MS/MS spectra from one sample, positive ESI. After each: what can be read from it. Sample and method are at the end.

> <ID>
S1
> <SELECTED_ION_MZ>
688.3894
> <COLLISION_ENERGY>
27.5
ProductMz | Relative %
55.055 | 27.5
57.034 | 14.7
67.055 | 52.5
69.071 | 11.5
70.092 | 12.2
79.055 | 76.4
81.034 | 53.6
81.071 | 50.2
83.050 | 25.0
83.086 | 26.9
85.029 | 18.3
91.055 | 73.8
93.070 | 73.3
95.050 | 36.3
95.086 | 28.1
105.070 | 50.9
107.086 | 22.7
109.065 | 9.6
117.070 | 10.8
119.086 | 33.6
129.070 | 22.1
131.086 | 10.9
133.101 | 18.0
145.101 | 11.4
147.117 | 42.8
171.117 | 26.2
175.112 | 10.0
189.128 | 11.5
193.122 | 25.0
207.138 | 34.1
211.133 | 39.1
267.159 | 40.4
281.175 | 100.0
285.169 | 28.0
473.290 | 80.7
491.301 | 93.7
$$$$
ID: C34H58NO13+; most likely C34H54O13 as [M+NH4]+. No structure assigned. (p = 0.88).
Annotated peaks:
55.055 C4H7+
57.034 C3H5O+
67.055 C5H7+
69.071 C5H9+
79.055 C6H7+
81.034 C5H5O+
81.071 C6H9+
83.050 C5H7O+
83.086 C6H11+
85.029 C4H5O2+
91.055 C7H7+
93.070 C7H9+
95.050 C6H7O+
95.086 C7H11+
105.070 C8H9+
107.086 C8H11+
109.065 C7H9O+
117.070 C9H9+
119.086 C9H11+
129.070 C10H9+
131.086 C10H11+
133.101 C10H13+
145.101 C11H13+
147.117 C11H15+
171.117 C13H15+
175.112 C12H15O+
189.128 C13H17O+
193.122 C12H17O2+
207.138 C13H19O2+
211.133 C12H19O3+
267.159 C15H23O4+
281.175 C16H25O4+
285.169 C15H25O5+
491.301 C28H43O7+

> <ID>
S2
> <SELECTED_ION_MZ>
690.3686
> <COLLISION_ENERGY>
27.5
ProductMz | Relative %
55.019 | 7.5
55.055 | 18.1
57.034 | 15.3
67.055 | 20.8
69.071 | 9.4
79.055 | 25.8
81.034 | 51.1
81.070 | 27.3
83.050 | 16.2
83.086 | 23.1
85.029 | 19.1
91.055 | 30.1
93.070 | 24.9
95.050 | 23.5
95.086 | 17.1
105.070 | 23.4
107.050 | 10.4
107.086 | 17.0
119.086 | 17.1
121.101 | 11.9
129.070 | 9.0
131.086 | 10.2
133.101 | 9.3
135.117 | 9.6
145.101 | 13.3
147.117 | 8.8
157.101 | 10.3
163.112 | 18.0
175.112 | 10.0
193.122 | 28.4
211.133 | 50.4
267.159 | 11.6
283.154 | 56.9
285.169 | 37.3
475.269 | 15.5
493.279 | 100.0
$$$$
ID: Tentatively the lipid MGDG 24:5;O4 (C33H52O14, [M+NH4]+). (p = 0.52).
Annotated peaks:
55.019 C3H3O+
55.055 C4H7+
57.034 C3H5O+
67.055 C5H7+
69.071 C5H9+
79.055 C6H7+
81.034 C5H5O+
81.070 C6H9+
83.050 C5H7O+
83.086 C6H11+
85.029 C4H5O2+
91.055 C7H7+
93.070 C7H9+
95.050 C6H7O+
95.086 C7H11+
105.070 C8H9+
107.050 C7H7O+
107.086 C8H11+
119.086 C9H11+
121.101 C9H13+
129.070 C10H9+
131.086 C10H11+
133.101 C10H13+
135.117 C10H15+
145.101 C11H13+
147.117 C11H15+
157.101 C12H13+
163.112 C11H15O+
175.112 C12H15O+
193.122 C12H17O2+
211.133 C12H19O3+
267.159 C15H23O4+
283.154 C15H23O5+
285.169 C15H25O5+
493.279 C27H41O8+

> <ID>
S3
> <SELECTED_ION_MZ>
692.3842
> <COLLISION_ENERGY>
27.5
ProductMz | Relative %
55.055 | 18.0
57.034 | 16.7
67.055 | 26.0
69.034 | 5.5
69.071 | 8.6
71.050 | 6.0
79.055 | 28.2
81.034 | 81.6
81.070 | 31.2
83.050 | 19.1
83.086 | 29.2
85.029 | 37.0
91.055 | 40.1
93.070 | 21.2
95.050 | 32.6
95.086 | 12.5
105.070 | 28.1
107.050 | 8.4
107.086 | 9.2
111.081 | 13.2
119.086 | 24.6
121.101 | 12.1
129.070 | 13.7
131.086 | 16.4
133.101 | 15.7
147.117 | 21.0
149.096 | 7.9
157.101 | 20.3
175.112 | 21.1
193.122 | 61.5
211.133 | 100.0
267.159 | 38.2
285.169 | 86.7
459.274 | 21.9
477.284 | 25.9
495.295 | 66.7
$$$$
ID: Tentatively the lipid MGDG 24:4;O4 (C33H54O14, [M+NH4]+). (p = 0.56).
Annotated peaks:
55.055 C4H7+
57.034 C3H5O+
67.055 C5H7+
69.034 C4H5O+
69.071 C5H9+
71.050 C4H7O+
79.055 C6H7+
81.034 C5H5O+
81.070 C6H9+
83.050 C5H7O+
83.086 C6H11+
85.029 C4H5O2+
91.055 C7H7+
93.070 C7H9+
95.050 C6H7O+
95.086 C7H11+
105.070 C8H9+
107.050 C7H7O+
107.086 C8H11+
111.081 C7H11O+
119.086 C9H11+
121.101 C9H13+
129.070 C10H9+
131.086 C10H11+
133.101 C10H13+
147.117 C11H15+
149.096 C10H13O+
157.101 C12H13+
175.112 C12H15O+
193.122 C12H17O2+
211.133 C12H19O3+
267.159 C15H23O4+
285.169 C15H25O5+
495.295 C27H43O8+

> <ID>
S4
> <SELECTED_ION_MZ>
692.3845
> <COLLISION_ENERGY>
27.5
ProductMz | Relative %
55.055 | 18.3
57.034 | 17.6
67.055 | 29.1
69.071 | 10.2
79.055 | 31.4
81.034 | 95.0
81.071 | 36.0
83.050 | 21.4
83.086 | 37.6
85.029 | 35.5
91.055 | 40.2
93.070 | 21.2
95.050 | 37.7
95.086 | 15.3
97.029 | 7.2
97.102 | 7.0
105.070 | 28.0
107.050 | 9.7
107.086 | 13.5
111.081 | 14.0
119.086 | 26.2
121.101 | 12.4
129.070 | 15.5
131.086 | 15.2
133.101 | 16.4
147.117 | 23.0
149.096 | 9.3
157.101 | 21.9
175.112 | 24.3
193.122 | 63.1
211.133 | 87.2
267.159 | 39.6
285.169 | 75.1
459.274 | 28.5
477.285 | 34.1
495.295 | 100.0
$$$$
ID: Tentatively the lipid MGDG 24:4;O4 (C33H54O14, [M+NH4]+). (p = 0.56).
Annotated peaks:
55.055 C4H7+
57.034 C3H5O+
67.055 C5H7+
69.071 C5H9+
79.055 C6H7+
81.034 C5H5O+
81.071 C6H9+
83.050 C5H7O+
83.086 C6H11+
85.029 C4H5O2+
91.055 C7H7+
93.070 C7H9+
95.050 C6H7O+
95.086 C7H11+
97.029 C5H5O2+
97.102 C7H13+
105.070 C8H9+
107.050 C7H7O+
107.086 C8H11+
111.081 C7H11O+
119.086 C9H11+
121.101 C9H13+
129.070 C10H9+
131.086 C10H11+
133.101 C10H13+
147.117 C11H15+
149.096 C10H13O+
157.101 C12H13+
175.112 C12H15O+
193.122 C12H17O2+
211.133 C12H19O3+
267.159 C15H23O4+
285.169 C15H25O5+
495.295 C27H43O8+

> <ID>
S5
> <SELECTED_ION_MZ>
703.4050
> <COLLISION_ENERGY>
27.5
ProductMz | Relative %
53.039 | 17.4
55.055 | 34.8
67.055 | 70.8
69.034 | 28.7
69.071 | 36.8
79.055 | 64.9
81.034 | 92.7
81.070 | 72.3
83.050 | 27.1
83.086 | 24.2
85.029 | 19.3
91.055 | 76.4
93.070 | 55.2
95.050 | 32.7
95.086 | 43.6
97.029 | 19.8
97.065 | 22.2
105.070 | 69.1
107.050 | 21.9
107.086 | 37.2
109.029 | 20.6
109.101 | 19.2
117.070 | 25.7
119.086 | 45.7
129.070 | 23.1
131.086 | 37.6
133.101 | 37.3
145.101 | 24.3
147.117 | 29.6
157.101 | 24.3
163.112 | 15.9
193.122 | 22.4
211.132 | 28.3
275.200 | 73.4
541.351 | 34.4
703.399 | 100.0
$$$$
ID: Small ions: 163.112 C11H15O+, 157.101 C12H13+, 147.117 C11H15+, 145.101 C11H13+, 133.101 C10H13+, 131.086 C10H11+, 129.070 C10H9+, 119.086 C9H11+, 117.070 C9H9+, 109.101 C8H13+, 109.029 C6H5O2+, 107.086 C8H11+, 107.050 C7H7O+, 105.070 C8H9+, 97.065 C6H9O+, 97.029 C5H5O2+, 95.086 C7H11+, 95.050 C6H7O+, 93.070 C7H9+, 91.055 C7H7+, 85.029 C4H5O2+, 83.086 C6H11+, 81.070 C6H9+.

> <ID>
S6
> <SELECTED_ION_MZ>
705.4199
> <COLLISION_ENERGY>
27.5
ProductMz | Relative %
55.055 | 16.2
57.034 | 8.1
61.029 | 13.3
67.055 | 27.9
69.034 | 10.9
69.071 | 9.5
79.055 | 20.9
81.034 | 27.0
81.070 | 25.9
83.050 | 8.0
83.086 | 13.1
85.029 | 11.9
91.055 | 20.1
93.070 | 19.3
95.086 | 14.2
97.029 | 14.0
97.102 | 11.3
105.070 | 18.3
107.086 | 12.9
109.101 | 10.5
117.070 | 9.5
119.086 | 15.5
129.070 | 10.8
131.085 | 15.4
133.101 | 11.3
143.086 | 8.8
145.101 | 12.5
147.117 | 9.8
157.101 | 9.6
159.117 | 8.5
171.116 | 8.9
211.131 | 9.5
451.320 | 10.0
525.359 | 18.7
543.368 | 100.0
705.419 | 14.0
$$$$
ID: Formula candidates: C39H61O11+, score 0.86. If right, neutral C39H60O11, [M+H]+. Assuming C39H61O11+: main product ions: 543.368 C33H51O6+, 525.359 C33H49O5+, 451.320 C30H43O3+, 171.116 C13H15+, 159.117 C12H15+, 157.101 C12H13+, 147.117 C11H15+, 145.101 C11H13+, 143.086 C11H11+, 133.101 C10H13+, 131.085 C10H11+, 129.070 C10H9+, 119.086 C9H11+, 117.070 C9H9+, 109.101 C8H13+, 107.086 C8H11+, 105.070 C8H9+, 97.102 C7H13+, 97.029 C5H5O2+, 95.086 C7H11+, 93.070 C7H9+, 91.055 C7H7+, 85.029 C4H5O2+, 83.086 C6H11+, 83.050 C5H7O+, 81.070 C6H9+, 81.034 C5H5O+, 79.055 C6H7+, 69.071 C5H9+, 69.034 C4H5O+, 67.055 C5H7+, 61.029 C2H5O2+, 57.034 C3H5O+, 55.055 C4H7+. Precursor loses C6H10O5 to 543.368, C6H12O6 to 525.359.

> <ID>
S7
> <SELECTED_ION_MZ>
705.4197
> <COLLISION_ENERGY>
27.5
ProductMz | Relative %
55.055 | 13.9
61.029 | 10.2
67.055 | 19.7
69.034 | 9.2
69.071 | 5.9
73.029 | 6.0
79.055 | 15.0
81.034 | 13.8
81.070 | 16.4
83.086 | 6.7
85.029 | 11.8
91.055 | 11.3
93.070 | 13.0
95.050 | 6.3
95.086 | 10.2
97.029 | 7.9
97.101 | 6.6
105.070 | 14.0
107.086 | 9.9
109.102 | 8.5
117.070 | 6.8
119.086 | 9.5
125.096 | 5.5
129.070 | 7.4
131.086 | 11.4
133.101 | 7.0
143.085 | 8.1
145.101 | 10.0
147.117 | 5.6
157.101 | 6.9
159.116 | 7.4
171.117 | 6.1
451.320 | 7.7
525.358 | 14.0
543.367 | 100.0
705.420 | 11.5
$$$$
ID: Formula candidates: C39H61O11+, score 0.78. If right, neutral C39H60O11, [M+H]+. Assuming C39H61O11+: fragment formulas: 543.367 C33H51O6+, 525.358 C33H49O5+, 451.320 C30H43O3+, 171.117 C13H15+, 159.116 C12H15+, 157.101 C12H13+, 147.117 C11H15+, 145.101 C11H13+, 143.085 C11H11+, 133.101 C10H13+, 131.086 C10H11+, 129.070 C10H9+, 125.096 C8H13O+, 119.086 C9H11+, 117.070 C9H9+, 109.102 C8H13+, 107.086 C8H11+, 105.070 C8H9+, 97.101 C7H13+, 97.029 C5H5O2+, 95.086 C7H11+, 95.050 C6H7O+, 93.070 C7H9+, 91.055 C7H7+, 85.029 C4H5O2+, 83.086 C6H11+, 81.070 C6H9+, 81.034 C5H5O+, 79.055 C6H7+, 73.029 C3H5O2+, 69.071 C5H9+, 69.034 C4H5O+, 67.055 C5H7+, 61.029 C2H5O2+, 55.055 C4H7+. Precursor loses C6H10O5 to 543.367, C6H12O6 to 525.358.

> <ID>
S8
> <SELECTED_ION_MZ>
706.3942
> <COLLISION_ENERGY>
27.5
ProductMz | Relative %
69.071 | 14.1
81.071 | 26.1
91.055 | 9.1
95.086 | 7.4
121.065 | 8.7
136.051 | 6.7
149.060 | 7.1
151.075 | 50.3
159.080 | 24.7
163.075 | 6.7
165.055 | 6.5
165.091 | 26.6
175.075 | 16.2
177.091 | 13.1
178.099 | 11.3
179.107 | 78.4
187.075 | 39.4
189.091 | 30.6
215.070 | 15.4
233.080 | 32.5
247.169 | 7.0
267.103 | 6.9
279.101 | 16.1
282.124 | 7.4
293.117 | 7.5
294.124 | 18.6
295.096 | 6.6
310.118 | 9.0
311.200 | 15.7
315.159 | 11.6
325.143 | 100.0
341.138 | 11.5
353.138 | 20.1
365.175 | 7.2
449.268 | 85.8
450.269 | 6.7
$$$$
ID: Formula candidates: C41H56NO9+, score 0.44. Small ions: 121.065 C8H9O+, 95.086 C7H11+, 91.055 C7H7+, 81.071 C6H9+.

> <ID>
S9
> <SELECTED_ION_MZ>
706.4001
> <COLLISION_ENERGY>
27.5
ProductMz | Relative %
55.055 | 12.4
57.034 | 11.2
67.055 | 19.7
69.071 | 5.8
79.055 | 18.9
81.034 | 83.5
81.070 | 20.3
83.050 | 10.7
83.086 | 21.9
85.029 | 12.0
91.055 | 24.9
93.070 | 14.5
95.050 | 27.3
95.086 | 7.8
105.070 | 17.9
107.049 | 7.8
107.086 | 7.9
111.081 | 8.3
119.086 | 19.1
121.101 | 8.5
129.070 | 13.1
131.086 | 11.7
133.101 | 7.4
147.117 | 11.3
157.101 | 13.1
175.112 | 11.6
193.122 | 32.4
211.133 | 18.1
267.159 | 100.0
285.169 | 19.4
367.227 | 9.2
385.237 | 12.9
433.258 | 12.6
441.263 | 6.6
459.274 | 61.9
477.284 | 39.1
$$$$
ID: C34H60NO14+; most likely C34H56O14 as [M+NH4]+. No structure assigned. (p = 0.78).
Annotated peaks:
55.055 C4H7+
57.034 C3H5O+
67.055 C5H7+
69.071 C5H9+
79.055 C6H7+
81.034 C5H5O+
81.070 C6H9+
83.050 C5H7O+
83.086 C6H11+
85.029 C4H5O2+
91.055 C7H7+
93.070 C7H9+
95.050 C6H7O+
95.086 C7H11+
105.070 C8H9+
107.049 C7H7O+
107.086 C8H11+
111.081 C7H11O+
119.086 C9H11+
121.101 C9H13+
129.070 C10H9+
131.086 C10H11+
133.101 C10H13+
147.117 C11H15+
157.101 C12H13+
175.112 C12H15O+
193.122 C12H17O2+
211.133 C12H19O3+
267.159 C15H23O4+
285.169 C15H25O5+
367.227 C24H31O3+
385.237 C24H33O4+

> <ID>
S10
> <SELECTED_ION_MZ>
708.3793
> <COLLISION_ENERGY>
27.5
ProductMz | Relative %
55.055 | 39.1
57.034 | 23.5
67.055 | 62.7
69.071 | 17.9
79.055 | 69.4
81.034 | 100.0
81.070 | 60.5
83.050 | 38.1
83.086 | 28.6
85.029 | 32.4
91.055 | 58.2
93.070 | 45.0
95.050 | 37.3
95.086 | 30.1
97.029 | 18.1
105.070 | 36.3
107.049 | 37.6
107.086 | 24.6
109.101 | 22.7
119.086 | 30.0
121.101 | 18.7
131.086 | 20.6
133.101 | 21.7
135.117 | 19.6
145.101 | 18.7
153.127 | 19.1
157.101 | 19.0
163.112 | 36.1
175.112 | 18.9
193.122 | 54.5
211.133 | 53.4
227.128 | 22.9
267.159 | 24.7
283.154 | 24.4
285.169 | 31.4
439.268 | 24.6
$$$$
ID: C33H58NO15+; most likely C33H54O15 as [M+NH4]+. No structure assigned. (p = 0.85).
Annotated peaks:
55.055 C4H7+
57.034 C3H5O+
67.055 C5H7+
69.071 C5H9+
79.055 C6H7+
81.034 C5H5O+
81.070 C6H9+
83.050 C5H7O+
83.086 C6H11+
85.029 C4H5O2+
91.055 C7H7+
93.070 C7H9+
95.050 C6H7O+
95.086 C7H11+
97.029 C5H5O2+
105.070 C8H9+
107.049 C7H7O+
107.086 C8H11+
109.101 C8H13+
119.086 C9H11+
121.101 C9H13+
131.086 C10H11+
133.101 C10H13+
135.117 C10H15+
145.101 C11H13+
153.127 C10H17O+
157.101 C12H13+
163.112 C11H15O+
175.112 C12H15O+
193.122 C12H17O2+
211.133 C12H19O3+
227.128 C12H19O4+
267.159 C15H23O4+
283.154 C15H23O5+
285.169 C15H25O5+
439.268 C24H39O7+

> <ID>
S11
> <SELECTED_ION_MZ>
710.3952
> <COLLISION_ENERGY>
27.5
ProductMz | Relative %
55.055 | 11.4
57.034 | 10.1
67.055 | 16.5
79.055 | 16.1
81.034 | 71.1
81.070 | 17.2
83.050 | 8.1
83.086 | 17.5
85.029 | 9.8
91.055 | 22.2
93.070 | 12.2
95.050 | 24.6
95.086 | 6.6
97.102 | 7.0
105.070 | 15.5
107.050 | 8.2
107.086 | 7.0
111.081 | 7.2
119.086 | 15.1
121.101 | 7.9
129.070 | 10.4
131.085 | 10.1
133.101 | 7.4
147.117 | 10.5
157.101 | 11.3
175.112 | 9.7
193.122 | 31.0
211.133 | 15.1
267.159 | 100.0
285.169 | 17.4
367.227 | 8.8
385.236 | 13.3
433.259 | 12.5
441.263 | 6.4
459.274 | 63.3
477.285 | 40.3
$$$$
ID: Small ions: 157.101 C12H13+, 147.117 C11H15+, 133.101 C10H13+, 131.085 C10H11+, 129.070 C10H9+, 121.101 C9H13+, 119.086 C9H11+, 111.081 C7H11O+, 107.086 C8H11+, 107.050 C7H7O+, 105.070 C8H9+, 97.102 C7H13+, 95.086 C7H11+, 95.050 C6H7O+, 93.070 C7H9+, 91.055 C7H7+, 85.029 C4H5O2+, 83.086 C6H11+, 83.050 C5H7O+, 81.070 C6H9+, 81.034 C5H5O+, 79.055 C6H7+.

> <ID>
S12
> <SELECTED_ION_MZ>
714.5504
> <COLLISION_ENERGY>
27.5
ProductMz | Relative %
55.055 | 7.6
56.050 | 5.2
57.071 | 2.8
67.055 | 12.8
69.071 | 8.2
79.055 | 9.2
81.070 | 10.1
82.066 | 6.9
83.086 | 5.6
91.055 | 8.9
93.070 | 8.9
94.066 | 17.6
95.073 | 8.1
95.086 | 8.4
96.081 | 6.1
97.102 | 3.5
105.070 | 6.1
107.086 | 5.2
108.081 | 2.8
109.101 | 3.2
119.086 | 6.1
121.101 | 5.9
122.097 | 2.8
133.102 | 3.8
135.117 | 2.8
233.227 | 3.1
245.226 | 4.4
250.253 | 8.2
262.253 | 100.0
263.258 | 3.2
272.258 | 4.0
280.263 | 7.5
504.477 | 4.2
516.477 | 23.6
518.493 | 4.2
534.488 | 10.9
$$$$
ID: Tentatively the lipid HexCer 34:2;O3 (C40H75NO9, [M+H]+). (p = 0.60).
Annotated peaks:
55.055 C4H7+
56.050 C3H6N+
67.055 C5H7+
69.071 C5H9+
79.055 C6H7+
81.070 C6H9+
82.066 C5H8N+
83.086 C6H11+
91.055 C7H7+
93.070 C7H9+
94.066 C6H8N+
95.086 C7H11+
96.081 C6H10N+
105.070 C8H9+
107.086 C8H11+
119.086 C9H11+
121.101 C9H13+
245.226 C18H29+
250.253 C17H32N+
262.253 C18H32N+
272.258 C16H34NO2+
280.263 C18H34NO+
504.477 C33H62NO2+
516.477 C34H62NO2+
518.493 C34H64NO2+
534.488 C34H64NO3+

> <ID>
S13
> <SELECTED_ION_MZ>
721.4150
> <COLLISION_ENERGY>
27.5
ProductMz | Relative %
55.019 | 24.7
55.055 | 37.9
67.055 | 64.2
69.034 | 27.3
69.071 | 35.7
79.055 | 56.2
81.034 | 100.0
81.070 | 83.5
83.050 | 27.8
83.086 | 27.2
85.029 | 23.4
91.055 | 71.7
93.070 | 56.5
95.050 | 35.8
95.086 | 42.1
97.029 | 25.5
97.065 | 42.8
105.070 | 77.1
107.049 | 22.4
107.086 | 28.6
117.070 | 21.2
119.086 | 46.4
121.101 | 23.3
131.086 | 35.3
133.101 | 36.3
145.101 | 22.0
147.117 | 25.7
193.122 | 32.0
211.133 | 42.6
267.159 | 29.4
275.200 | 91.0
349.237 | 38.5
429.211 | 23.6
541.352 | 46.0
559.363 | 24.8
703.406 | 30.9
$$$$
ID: C39H61O12+; most likely C39H60O12 as [M+H]+. No structure assigned. (p = 0.75).
Annotated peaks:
55.019 C3H3O+
55.055 C4H7+
67.055 C5H7+
69.034 C4H5O+
69.071 C5H9+
79.055 C6H7+
81.034 C5H5O+
81.070 C6H9+
83.050 C5H7O+
83.086 C6H11+
85.029 C4H5O2+
91.055 C7H7+
93.070 C7H9+
95.050 C6H7O+
95.086 C7H11+
97.029 C5H5O2+
97.065 C6H9O+
105.070 C8H9+
107.049 C7H7O+
107.086 C8H11+
117.070 C9H9+
119.086 C9H11+
121.101 C9H13+
131.086 C10H11+
133.101 C10H13+
145.101 C11H13+
147.117 C11H15+
193.122 C12H17O2+
211.133 C12H19O3+
267.159 C15H23O4+
275.200 C18H27O2+
349.237 C21H33O4+
541.352 C33H49O6+
559.363 C33H51O7+
703.406 C39H59O11+ (loss of H2O)

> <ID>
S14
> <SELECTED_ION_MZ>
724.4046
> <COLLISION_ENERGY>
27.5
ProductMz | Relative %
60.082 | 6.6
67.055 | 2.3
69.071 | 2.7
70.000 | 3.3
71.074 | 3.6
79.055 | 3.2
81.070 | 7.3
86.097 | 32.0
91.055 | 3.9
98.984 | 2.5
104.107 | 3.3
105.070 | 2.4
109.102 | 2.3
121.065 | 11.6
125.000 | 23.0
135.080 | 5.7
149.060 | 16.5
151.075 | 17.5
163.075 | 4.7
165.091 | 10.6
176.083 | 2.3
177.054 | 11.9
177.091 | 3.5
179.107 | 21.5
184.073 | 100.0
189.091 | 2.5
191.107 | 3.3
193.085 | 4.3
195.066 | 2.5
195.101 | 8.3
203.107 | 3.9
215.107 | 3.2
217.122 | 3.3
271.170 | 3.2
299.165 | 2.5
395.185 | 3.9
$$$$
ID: Small ions: 135.080 C9H11O+, 121.065 C8H9O+, 86.097 C5H12N+, 81.070 C6H9+.

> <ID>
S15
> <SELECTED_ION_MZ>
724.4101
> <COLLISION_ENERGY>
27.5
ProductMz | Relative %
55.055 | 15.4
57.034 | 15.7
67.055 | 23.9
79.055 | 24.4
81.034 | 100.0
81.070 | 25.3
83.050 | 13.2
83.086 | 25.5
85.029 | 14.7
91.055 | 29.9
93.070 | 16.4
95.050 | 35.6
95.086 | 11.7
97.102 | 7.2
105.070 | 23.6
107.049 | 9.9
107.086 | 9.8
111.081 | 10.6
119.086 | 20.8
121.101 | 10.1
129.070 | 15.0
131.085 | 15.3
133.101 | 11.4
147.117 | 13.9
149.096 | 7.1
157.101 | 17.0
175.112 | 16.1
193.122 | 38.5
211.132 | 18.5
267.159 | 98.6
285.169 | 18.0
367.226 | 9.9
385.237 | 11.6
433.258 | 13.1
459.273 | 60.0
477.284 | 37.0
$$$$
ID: Small ions: 157.101 C12H13+, 149.096 C10H13O+, 147.117 C11H15+, 133.101 C10H13+, 131.085 C10H11+, 129.070 C10H9+, 121.101 C9H13+, 119.086 C9H11+, 111.081 C7H11O+, 107.086 C8H11+, 107.049 C7H7O+, 105.070 C8H9+, 97.102 C7H13+, 95.086 C7H11+, 95.050 C6H7O+, 93.070 C7H9+, 91.055 C7H7+, 85.029 C4H5O2+, 83.086 C6H11+, 83.050 C5H7O+, 81.070 C6H9+, 81.034 C5H5O+, 79.055 C6H7+.

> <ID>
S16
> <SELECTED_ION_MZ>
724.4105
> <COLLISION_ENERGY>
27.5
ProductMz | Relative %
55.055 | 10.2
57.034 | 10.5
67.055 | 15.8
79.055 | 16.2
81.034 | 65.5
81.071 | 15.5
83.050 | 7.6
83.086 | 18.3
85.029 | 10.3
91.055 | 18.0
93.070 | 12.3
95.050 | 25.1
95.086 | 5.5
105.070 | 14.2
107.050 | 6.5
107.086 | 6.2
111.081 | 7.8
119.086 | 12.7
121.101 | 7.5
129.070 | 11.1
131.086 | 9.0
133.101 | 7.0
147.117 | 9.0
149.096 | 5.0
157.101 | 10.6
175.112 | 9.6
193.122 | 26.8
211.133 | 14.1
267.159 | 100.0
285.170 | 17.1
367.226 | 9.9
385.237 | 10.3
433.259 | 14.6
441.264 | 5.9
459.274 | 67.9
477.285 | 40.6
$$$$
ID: Small ions: 157.101 C12H13+, 147.117 C11H15+, 133.101 C10H13+, 131.086 C10H11+, 129.070 C10H9+, 121.101 C9H13+, 119.086 C9H11+, 111.081 C7H11O+, 107.086 C8H11+, 107.050 C7H7O+, 105.070 C8H9+, 95.086 C7H11+, 95.050 C6H7O+, 93.070 C7H9+, 91.055 C7H7+, 85.029 C4H5O2+, 83.086 C6H11+, 81.071 C6H9+.

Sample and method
Species named by the depositors: Cinnamomum camphora
MS platform: Q Exactive
Data set: Reference metabolome of Cinnamomum camphora, several tissues, redundant spectra removed
